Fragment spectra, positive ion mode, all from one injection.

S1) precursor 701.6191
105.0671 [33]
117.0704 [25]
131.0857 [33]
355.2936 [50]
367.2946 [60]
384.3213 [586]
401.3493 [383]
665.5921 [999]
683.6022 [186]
Tentative composition C44H81N2O4+. Another ion of the same compound would help confirm this. Observed at 521 s.

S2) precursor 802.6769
256.2637 [29]
363.3266 [28]
381.3337 [83]
413.3716 [23]
437.3631 [215] C27H49O4+
455.3735 [165] C27H51O5+
511.4049 [47]
529.4108 [999] C30H57O7+
547.4246 [26]
Likely formula C46H88O9 ([M+NH4]+, ion C46H92NO9+). Class: Glycerolipids. Observed at 522 s.

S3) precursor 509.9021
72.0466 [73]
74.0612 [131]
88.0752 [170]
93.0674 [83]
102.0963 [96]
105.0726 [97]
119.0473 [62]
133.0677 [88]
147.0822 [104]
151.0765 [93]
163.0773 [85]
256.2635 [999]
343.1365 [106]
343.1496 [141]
Fragments with one fitting formula: 151.0765 C9H11O2+, 88.0752 C4H10NO+, 74.0612 C3H8NO+. Observed at 523 s.

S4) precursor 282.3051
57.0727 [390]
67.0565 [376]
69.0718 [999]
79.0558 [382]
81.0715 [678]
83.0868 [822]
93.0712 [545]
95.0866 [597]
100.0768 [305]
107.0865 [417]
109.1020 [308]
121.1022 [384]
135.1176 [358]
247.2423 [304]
Unknown. Observed at 526 s.

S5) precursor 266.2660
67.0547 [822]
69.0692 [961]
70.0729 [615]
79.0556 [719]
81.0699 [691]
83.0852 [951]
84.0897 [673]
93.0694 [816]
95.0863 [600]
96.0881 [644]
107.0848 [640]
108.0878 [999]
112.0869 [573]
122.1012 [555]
Unassigned. Observed at 529 s.

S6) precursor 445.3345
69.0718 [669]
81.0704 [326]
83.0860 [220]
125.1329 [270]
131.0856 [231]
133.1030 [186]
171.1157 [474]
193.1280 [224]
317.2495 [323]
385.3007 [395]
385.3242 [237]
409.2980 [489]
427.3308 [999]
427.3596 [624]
Fragments with one fitting formula: 131.0856 C10H11+, 125.1329 C9H17+, 83.0860 C6H11+, 81.0704 C6H9+. Observed at 530 s.

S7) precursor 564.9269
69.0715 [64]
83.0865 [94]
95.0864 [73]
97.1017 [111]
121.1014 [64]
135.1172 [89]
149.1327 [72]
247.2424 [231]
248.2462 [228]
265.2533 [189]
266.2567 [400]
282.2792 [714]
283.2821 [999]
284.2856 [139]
Fragments with one fitting formula: 149.1327 C11H17+, 135.1172 C10H15+, 121.1014 C9H13+, 97.1017 C7H13+, 95.0864 C7H11+, 83.0865 C6H11+. Observed at 530 s.

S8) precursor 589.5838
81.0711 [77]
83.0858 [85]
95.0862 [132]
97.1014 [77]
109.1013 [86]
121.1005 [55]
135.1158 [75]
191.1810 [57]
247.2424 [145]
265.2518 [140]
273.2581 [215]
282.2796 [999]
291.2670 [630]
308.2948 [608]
Fragments with one fitting formula: 109.1013 C8H13+, 97.1014 C7H13+, 95.0862 C7H11+, 83.0858 C6H11+, 81.0711 C6H9+. Observed at 534 s.

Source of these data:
Source given for the study: unidentified soil organisms
Acquired on: TripleTOF 5600
Method: positive mode, TripleTOF 5600
Material: soil
Study: Nitrogen deposition soil samples
Tags: untargeted soil metabolomics
